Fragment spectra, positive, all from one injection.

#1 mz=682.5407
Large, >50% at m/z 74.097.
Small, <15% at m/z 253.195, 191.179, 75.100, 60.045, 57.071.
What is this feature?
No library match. Ranked ion formulas (unconfirmed): C43H72NO5+ 0.71. If C43H72NO5+: fragments: 253.195 C19H25+, 57.071 C4H9+. It comes off at 11.4 min.

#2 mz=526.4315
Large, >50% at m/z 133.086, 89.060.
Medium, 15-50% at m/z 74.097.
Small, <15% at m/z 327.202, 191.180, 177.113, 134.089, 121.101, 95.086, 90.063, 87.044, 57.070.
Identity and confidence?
Ion formula probably C27H60NO8+. Likely class: Organooxygen compounds. It comes off at 11.5 min.
Annotated peaks: 57.070 C4H9+; 95.086 C7H11+; 191.180 C14H23+; 327.202 C14H31O8+ (loss of C13H29N)

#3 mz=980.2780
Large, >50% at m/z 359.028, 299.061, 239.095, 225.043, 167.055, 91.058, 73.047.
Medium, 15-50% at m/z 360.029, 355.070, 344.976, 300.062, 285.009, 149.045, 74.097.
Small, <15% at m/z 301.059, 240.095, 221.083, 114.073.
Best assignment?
Likely siloxane background ion. It comes off at 11.4 min.

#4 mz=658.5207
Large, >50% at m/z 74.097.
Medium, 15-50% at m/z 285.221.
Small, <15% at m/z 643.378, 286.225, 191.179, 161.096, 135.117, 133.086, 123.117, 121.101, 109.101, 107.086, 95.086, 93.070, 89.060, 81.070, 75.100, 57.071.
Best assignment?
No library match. Ranked ion formulas (unconfirmed): C44H68NO3+ 0.21. Small ions: 109.101 C8H13+, 95.086 C7H11+, 89.060 C4H9O2+, 74.097 C4H12N+. It comes off at 11.3 min.

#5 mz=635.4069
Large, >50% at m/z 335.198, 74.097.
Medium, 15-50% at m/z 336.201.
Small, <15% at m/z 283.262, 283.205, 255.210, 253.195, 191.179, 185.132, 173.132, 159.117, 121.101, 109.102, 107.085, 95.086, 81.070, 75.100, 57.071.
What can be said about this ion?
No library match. Formula: undetermined. Small ions: 95.086 C7H11+, 81.070 C6H9+, 74.097 C4H12N+. It comes off at 11.4 min.

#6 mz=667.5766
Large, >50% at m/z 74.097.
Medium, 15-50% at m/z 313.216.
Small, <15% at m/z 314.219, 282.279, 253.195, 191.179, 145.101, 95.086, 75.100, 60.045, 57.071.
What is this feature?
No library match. Ranked ion formulas (unconfirmed): C43H75N2O3+ 0.77. The first would be C43H74N2O3 as [M+H]+. If C43H75N2O3+: main product ions: 313.216 C21H29O2+, 282.279 C18H36NO+, 253.195 C19H25+, 74.097 C4H12N+, 60.045 C2H6NO+, 57.071 C4H9+. It comes off at 11.6 min.

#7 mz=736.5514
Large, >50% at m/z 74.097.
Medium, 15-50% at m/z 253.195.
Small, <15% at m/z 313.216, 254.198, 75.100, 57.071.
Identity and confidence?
Ion formula probably C37H79NNaO11+. This ion alone may not settle the call. It comes off at 11.4 min.
Annotated peaks: 57.071 C4H9+; 74.097 C4H12N+; 253.195 C19H25+; 313.216 C21H29O2+

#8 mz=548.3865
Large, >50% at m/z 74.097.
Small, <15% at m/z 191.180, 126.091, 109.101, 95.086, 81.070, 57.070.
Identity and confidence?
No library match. Ranked ion formulas (unconfirmed): C32H55NO4P+ 0.11. Small ions: 95.086 C7H11+, 74.097 C4H12N+. It comes off at 11.6 min.

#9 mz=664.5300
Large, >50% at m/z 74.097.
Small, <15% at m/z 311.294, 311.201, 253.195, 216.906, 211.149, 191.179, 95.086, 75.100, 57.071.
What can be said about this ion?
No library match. Ranked ion formulas (unconfirmed): C43H70NO4+ 0.73. If C43H70NO4+: main product ions: 311.201 C21H27O2+, 253.195 C19H25+, 191.179 C14H23+, 74.097 C4H12N+, 57.071 C4H9+. It comes off at 11.4 min.

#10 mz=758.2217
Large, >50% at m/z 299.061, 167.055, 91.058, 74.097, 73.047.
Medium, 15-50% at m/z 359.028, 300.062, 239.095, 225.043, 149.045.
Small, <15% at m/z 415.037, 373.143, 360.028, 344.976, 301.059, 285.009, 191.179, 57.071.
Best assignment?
Likely siloxane background ion. It comes off at 11.4 min.

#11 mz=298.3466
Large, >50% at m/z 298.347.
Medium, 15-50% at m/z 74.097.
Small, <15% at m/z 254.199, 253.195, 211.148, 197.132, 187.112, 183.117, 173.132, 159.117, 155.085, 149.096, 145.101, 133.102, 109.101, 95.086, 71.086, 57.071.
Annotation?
Ion formula C20H44N+; adduct and structure open. It comes off at 11.5 min.

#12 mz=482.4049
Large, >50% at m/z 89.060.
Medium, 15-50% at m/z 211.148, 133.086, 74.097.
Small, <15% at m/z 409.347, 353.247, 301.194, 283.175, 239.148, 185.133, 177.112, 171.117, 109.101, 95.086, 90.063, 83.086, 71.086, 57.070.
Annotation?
Ion C25H56NO7+, likely [M+NH4]+ of C25H52O7; structure open. Likely class: Organooxygen compounds. It comes off at 11.5 min.
Annotated peaks: 57.070 C4H9+; 71.086 C5H11+; 95.086 C7H11+; 171.117 C13H15+; 211.148 C16H19+; 283.175 C12H27O7+ (loss of C13H29N)
Possible structures for C25H52O7 [M+NH4]+ (probability): CCCCCCCCCCCCCOCCOCCOCCOCCOCCOCCO: 21%; CCCCCCCCCCCC(C)OCCOCCOCCOCCOCCOCCO (in silico): 12%; CC(C)CCCCCCCCCCOCCOCCOCCOCCOCCOCCO: 3%; none of these: 64%

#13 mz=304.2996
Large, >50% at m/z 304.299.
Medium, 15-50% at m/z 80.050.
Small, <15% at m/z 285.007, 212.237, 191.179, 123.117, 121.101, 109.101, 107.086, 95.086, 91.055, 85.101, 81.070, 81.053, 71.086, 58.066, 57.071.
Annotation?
Tentatively Benzododecinium, CCCCCCCCCCCC[N+](C)(C)Cc1ccccc1 or a related isomer (C21H38N, [M]+). It comes off at 11.5 min.
Annotated peaks: 57.071 C4H9+; 58.066 C3H8N+; 71.086 C5H11+; 80.050 C5H6N+; 81.070 C6H9+; 85.101 C6H13+; 91.055 C7H7+; 95.086 C7H11+; 109.101 C8H13+ (loss of C13H25N); 191.179 C14H23+ (loss of C7H15N); 212.237 C14H30N+ (loss of C7H8); 304.299 C21H38N+ (precursor)
Possible structures for C21H38N [M]+ (probability): Benzododecinium, CCCCCCCCCCCC[N+](C)(C)Cc1ccccc1: 68%; Cetylpyridinium, CCCCCCCCCCCCCCCC[n+]1ccccc1: 6%; none of these: 26%

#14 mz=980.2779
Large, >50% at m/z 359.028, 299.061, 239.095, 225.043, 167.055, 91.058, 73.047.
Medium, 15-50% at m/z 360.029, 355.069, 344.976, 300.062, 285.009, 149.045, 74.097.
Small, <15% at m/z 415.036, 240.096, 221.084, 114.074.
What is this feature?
Likely siloxane background ion. It comes off at 11.5 min.

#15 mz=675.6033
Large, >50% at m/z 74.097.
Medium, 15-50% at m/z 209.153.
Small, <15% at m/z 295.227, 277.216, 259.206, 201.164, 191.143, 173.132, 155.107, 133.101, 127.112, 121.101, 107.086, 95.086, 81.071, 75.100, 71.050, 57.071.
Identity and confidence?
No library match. Ranked ion formulas (unconfirmed): C42H79N2O4+ 0.59. If C42H79N2O4+: main product ions: 295.227 C18H31O3+, 277.216 C18H29O2+, 259.206 C18H27O+, 209.153 C13H21O2+, 191.143 C13H19O+, 155.107 C9H15O2+, 127.112 C8H15O+, 107.086 C8H11+, 95.086 C7H11+, 74.097 C4H12N+, 71.050 C4H7O+, 57.071 C4H9+. It comes off at 11.3 min.

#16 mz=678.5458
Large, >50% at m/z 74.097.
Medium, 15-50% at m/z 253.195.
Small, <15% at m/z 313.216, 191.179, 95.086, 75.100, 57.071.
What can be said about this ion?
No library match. Ranked ion formulas (unconfirmed): C44H72NO4+ 0.82. If C44H72NO4+: main product ions: 313.216 C21H29O2+, 253.195 C19H25+, 191.179 C14H23+, 74.097 C4H12N+, 57.071 C4H9+. It comes off at 11.5 min.

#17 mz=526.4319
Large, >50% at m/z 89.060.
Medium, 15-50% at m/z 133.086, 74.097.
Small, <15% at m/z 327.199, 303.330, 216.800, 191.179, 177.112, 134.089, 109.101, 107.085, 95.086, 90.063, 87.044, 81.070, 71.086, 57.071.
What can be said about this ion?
Ion formula probably C27H60NO8+. Likely class: Organooxygen compounds. It comes off at 11.4 min.
Annotated peaks: 57.071 C4H9+; 95.086 C7H11+; 109.101 C8H13+

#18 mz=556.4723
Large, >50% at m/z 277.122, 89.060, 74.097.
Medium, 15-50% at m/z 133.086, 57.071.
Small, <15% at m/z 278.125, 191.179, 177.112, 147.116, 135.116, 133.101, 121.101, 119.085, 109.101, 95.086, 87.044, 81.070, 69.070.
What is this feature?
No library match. Formula: undetermined. Small ions: 119.085 C9H11+, 109.101 C8H13+, 95.086 C7H11+, 89.060 C4H9O2+, 87.044 C4H7O2+, 81.070 C6H9+, 74.097 C4H12N+, 69.070 C5H9+. It comes off at 11.4 min.

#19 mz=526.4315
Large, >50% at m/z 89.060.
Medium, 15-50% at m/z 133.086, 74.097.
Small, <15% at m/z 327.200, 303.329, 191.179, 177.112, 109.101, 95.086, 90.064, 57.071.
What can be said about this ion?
Ion formula probably C27H60NO8+. Likely class: Organooxygen compounds. It comes off at 11.6 min.
Annotated peaks: 57.071 C4H9+

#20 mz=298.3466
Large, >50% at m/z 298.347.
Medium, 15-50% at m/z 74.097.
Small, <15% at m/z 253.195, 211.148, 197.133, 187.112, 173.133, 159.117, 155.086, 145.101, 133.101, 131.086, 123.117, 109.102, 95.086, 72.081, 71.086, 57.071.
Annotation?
Ion formula C20H44N+; adduct and structure open. It comes off at 11.3 min.

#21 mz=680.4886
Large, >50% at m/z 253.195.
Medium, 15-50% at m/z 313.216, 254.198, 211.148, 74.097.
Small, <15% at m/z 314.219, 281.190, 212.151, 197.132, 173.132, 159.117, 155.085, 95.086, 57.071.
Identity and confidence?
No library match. Formula: undetermined. Small ions: 155.085 C12H11+, 74.097 C4H12N+. It comes off at 11.4 min.

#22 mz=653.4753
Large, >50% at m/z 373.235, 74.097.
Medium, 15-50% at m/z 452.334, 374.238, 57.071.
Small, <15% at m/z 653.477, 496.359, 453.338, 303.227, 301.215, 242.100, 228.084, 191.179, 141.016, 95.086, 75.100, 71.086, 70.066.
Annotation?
Ion formula probably C39H66NaO6+. This spectrum alone may not be enough to confirm it. Some main peaks are unassigned, so the spectrum may be mixed. It comes off at 11.6 min.

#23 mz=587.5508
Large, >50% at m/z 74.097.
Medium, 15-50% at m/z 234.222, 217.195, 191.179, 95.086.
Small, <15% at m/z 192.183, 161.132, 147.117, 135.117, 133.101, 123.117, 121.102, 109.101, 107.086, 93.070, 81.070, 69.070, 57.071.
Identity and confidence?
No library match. Formula: undetermined. Small ions: 161.132 C12H17+, 109.101 C8H13+, 107.086 C8H11+, 95.086 C7H11+, 93.070 C7H9+, 81.070 C6H9+, 69.070 C5H9+. It comes off at 11.4 min.

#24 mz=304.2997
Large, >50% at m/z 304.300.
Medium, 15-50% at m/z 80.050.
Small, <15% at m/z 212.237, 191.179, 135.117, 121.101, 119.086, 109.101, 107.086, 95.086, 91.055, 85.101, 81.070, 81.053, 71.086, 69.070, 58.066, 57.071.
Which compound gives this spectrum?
Tentatively Benzododecinium, CCCCCCCCCCCC[N+](C)(C)Cc1ccccc1 or a related isomer (C21H38N, [M]+). It comes off at 11.4 min.
Annotated peaks: 57.071 C4H9+; 58.066 C3H8N+; 69.070 C5H9+; 71.086 C5H11+; 80.050 C5H6N+; 81.070 C6H9+; 91.055 C7H7+; 95.086 C7H11+; 107.086 C8H11+ (loss of C13H27N); 109.101 C8H13+ (loss of C13H25N); 119.086 C9H11+ (loss of C12H27N); 191.179 C14H23+ (loss of C7H15N); 212.237 C14H30N+ (loss of C7H8); 304.300 C21H38N+ (precursor)
Possible structures for C21H38N [M]+ (probability): Benzododecinium, CCCCCCCCCCCC[N+](C)(C)Cc1ccccc1: 67%; Cetylpyridinium, CCCCCCCCCCCCCCCC[n+]1ccccc1: 6%; none of these: 27%

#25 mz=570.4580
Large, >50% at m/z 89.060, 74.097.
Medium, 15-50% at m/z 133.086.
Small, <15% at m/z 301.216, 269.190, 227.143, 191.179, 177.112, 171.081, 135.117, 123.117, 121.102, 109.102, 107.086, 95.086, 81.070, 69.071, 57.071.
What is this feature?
Ion formula probably C29H64NO9+. Likely class: Organooxygen compounds. A better scan would help confirm this. It comes off at 11.4 min.
Annotated peaks: 57.071 C4H9+; 69.071 C5H9+; 81.070 C6H9+; 89.060 C4H9O2+; 95.086 C7H11+; 107.086 C8H11+; 109.102 C8H13+; 171.081 C12H11O+; 177.112 C8H17O4+; 191.179 C14H23+; 227.143 C16H19O+; 269.190 C19H25O+

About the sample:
Source given for the study: environmental samples
Acquired on: Q Exactive HF
Preparation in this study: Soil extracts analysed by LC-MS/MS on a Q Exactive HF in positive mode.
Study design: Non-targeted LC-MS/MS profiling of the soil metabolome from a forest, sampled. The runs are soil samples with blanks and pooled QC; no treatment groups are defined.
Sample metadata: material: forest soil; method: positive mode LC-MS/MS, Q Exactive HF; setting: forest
Title: Tuebingen Forest Soil Meta-Metabolome
